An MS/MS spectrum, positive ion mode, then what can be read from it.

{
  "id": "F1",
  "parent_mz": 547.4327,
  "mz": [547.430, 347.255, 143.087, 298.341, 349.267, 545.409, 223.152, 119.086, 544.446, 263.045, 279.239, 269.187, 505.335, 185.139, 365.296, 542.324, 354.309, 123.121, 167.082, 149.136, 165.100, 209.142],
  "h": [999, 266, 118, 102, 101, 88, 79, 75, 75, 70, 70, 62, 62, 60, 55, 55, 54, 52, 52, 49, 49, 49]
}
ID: Formula: undetermined. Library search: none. Retention time: 9.2 min.

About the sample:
Species: Homo sapiens
Acquired on: impact
Preparation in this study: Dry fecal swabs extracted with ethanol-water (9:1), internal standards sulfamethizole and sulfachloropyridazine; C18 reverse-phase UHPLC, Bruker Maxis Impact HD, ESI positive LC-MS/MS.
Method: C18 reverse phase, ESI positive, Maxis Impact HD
Extract: ethanol-water (9:1)
Material: feces
Clinical group: healthy
Time: day 2
Study: Malawi Legume Study
